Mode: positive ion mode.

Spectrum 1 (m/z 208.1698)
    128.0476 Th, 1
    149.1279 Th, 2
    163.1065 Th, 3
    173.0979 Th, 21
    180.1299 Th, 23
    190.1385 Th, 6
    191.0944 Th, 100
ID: The ion is C13H22NO+. This scan alone may not settle the call. Much of the strong signal is not assigned to this ion. RT 25.9 min.

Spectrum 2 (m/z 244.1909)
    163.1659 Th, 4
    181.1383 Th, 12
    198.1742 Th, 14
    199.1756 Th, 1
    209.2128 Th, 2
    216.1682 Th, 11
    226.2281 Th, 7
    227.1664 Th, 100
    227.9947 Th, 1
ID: Ion formula probably C13H26NO3+. This scan alone may not settle the call. RT 27.2 min.

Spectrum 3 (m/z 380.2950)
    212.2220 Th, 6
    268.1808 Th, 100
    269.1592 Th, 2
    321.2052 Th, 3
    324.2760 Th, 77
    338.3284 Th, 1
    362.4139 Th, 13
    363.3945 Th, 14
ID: The ion is C26H38NO+. This scan alone may not settle the call. Much of the strong signal is not assigned to this ion. RT 26.6 min.

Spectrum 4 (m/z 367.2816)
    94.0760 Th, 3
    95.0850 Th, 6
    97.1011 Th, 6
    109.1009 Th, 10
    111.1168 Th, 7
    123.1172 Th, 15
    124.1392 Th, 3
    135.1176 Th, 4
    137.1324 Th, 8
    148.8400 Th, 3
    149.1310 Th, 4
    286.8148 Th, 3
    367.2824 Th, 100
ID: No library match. Ranked ion formulas (unconfirmed): C20H40NaO4+ (62% of fragment height). Small ions: 137.1324 C10H17+, 123.1172 C9H15+, 111.1168 C8H15+, 109.1009 C8H13+, 97.1011 C7H13+, 95.0850 C7H11+. RT 27.1 min.

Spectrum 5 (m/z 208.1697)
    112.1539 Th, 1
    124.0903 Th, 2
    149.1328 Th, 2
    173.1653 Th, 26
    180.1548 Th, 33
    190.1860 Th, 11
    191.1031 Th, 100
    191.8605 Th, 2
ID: The ion is C13H22NO+. This scan alone may not settle the call. Much of the strong signal is not assigned to this ion. RT 27.5 min.

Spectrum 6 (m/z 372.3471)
    106.0862 Th, 100 = C4H12NO2+
    116.0706 Th, 5 = C5H10NO2+
    283.2634 Th, 4
    311.2946 Th, 29 = C20H39O2+ loss of C2H7NO
    354.3371 Th, 7 = C22H44NO2+ loss of H2O
    372.3482 Th, 63 = C22H46NO3+ (precursor)
ID: [M+H]+ of C22H45NO3; a weak lead is N,N-bis(2-hydroxyethyl)octadecanamide, CCCCCCCCCCCCCCCCCC(=O)N(CCO)CCO or something close to it. Class: Fatty Acyls. RT 26.4 min.
Possible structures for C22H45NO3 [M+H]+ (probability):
  N,N-bis(2-hydroxyethyl)octadecanamide, CCCCCCCCCCCCCCCCCC(=O)N(CCO)CCO: 0.41
  none of these: 0.59

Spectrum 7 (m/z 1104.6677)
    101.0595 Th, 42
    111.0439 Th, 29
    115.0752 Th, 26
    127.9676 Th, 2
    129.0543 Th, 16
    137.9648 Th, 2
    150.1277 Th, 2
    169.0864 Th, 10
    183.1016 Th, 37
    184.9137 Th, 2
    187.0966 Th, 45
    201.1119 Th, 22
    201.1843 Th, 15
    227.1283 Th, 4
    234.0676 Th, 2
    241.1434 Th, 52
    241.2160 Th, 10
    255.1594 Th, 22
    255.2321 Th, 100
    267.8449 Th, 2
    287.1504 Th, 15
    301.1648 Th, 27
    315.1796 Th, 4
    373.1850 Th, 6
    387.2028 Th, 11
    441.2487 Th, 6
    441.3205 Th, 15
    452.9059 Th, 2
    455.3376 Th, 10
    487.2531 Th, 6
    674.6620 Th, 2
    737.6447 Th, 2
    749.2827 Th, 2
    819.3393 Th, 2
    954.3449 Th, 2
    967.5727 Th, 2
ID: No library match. No formula scored well. Small ions: 169.0864 C9H13O3+, 129.0543 C6H9O3+, 115.0752 C6H11O2+, 111.0439 C6H7O2+, 101.0595 C5H9O2+. RT 26.7 min.

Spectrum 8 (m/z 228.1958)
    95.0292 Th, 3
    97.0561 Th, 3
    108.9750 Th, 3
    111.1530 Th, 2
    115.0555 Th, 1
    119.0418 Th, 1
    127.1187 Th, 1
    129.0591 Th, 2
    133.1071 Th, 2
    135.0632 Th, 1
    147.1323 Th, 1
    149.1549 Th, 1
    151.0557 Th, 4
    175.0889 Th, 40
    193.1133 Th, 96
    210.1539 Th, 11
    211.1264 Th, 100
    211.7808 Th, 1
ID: The ion is C13H26NO2+. This scan alone may not settle the call. Much of the strong signal is not assigned to this ion. RT 27.2 min.

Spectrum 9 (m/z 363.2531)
    93.9306 Th, 1
    95.0852 Th, 3
    95.9310 Th, 1
    106.9738 Th, 1
    109.1003 Th, 2
    128.8627 Th, 2
    149.0235 Th, 100 = C8H5O3+
    195.1234 Th, 2
    253.9445 Th, 1
    279.8023 Th, 2
    284.8464 Th, 2
    291.0817 Th, 1
    312.8923 Th, 2
    343.2963 Th, 1
    345.3176 Th, 2
ID: Ion C22H35O4+, likely [M+H]+ of C22H34O4; structure open. Class: Benzene and substituted derivatives. This scan alone may not settle the call. RT 27.0 min.

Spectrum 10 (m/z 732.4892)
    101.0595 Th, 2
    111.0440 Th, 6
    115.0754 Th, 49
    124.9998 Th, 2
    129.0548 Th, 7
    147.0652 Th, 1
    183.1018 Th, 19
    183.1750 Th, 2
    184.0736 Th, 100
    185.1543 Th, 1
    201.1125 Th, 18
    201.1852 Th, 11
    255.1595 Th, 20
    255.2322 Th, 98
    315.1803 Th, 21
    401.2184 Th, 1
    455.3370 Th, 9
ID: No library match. Ranked ion formulas (unconfirmed): C38H70NO12+ (98% of fragment height). Assuming C38H70NO12+: main product ions: 455.3370 C26H47O6+, 315.1803 C16H27O6+, 255.2322 C16H31O2+, 255.1595 C14H23O4+, 201.1852 C12H25O2+, 201.1125 C10H17O4+, 183.1018 C10H15O3+, 129.0548 C6H9O3+, 115.0754 C6H11O2+, 111.0440 C6H7O2+. RT 26.4 min.

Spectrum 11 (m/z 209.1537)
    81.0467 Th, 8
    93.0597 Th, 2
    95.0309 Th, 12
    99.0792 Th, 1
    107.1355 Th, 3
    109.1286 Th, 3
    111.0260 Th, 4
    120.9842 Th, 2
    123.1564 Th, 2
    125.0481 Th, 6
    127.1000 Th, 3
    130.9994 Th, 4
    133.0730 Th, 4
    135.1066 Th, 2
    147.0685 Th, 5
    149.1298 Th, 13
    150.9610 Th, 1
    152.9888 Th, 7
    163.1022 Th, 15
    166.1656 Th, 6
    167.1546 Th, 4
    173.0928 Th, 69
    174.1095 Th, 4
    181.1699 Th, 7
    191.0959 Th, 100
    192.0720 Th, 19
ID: The ion is C13H21O2+. This scan alone may not settle the call. Much of the strong signal is not assigned to this ion. RT 27.4 min.

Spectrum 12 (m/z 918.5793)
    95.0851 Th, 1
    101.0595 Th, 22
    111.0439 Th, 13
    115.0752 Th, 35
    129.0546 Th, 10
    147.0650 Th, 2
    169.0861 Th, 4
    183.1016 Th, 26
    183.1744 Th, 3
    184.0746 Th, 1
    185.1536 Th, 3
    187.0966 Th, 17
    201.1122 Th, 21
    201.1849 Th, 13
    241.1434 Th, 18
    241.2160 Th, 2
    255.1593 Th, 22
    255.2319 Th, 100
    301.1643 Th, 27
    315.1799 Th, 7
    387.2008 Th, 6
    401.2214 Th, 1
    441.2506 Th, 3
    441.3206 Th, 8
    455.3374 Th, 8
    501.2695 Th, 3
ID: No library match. No formula scored well. Small ions: 129.0546 C6H9O3+, 115.0752 C6H11O2+, 111.0439 C6H7O2+, 101.0595 C5H9O2+. RT 26.6 min.

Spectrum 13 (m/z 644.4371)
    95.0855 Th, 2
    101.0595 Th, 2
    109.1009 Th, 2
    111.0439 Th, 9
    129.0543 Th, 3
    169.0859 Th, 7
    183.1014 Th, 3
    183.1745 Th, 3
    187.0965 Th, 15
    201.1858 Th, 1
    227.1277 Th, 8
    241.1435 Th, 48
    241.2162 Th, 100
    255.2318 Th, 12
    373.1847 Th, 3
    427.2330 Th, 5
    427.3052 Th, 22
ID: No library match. Ranked ion formulas (unconfirmed): C34H62NO10+ (98% of fragment height). The first would be C34H58O10 as [M+NH4]+. Assuming C34H62NO10+: peaks explained: 427.3052 C24H43O6+, 427.2330 C22H35O8+, 255.2318 C16H31O2+, 241.2162 C15H29O2+, 241.1435 C13H21O4+, 227.1277 C12H19O4+, 187.0965 C9H15O4+, 169.0859 C9H13O3+, 111.0439 C6H7O2+. RT 26.9 min.

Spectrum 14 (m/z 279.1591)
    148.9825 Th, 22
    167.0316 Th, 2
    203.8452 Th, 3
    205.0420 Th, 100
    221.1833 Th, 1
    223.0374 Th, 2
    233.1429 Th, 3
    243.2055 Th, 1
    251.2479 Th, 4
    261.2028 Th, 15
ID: The ion is C16H23O4+. This scan alone may not settle the call. Much of the strong signal is not assigned to this ion. RT 26.3 min.

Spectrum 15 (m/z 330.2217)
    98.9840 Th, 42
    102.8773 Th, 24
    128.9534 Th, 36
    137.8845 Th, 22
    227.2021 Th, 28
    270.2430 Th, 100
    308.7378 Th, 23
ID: Ion formula probably C24H28N+. RT 26.5 min.

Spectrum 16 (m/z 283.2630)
    95.0851 Th, 17 = C7H11+ loss of C11H24O2
    97.1007 Th, 27 = C7H13+ loss of C11H22O2
    109.1010 Th, 18 = C8H13+ loss of C10H22O2
    111.0800 Th, 9 = C7H11O+ loss of C11H24O
    121.1007 Th, 13 = C9H13+ loss of C9H22O2
    123.1162 Th, 10 = C9H15+ loss of C9H20O2
    125.0966 Th, 12 = C8H13O+ loss of C10H22O
    129.8252 Th, 6
    135.1169 Th, 22 = C10H15+ loss of C8H20O2
    137.1330 Th, 9 = C10H17+ loss of C8H18O2
    139.1113 Th, 10 = C9H15O+ loss of C9H20O
    149.1334 Th, 17 = C11H17+ loss of C7H18O2
    152.0108 Th, 7
    154.9699 Th, 7
    164.9579 Th, 7
    165.1637 Th, 8 = C12H21+ loss of C6H14O2
    191.1817 Th, 9
    209.7848 Th, 7
    247.2427 Th, 18 = C18H31+ loss of 2 H2O
    248.2440 Th, 13
    266.2573 Th, 9
    276.7232 Th, 7
    283.2634 Th, 100 = C18H35O2+ (precursor)
ID: Ion C18H35O2+, likely [M+H]+ of C18H34O2; structure open. RT 27.7 min.

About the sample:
Organism: Homo sapiens
Acquired on: LTQ Orbitrap Velos
Time: 12 h
Material: primary lung fibroblasts
Method: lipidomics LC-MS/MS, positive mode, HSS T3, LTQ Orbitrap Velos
Treatment: icMERS-CoV infection
Data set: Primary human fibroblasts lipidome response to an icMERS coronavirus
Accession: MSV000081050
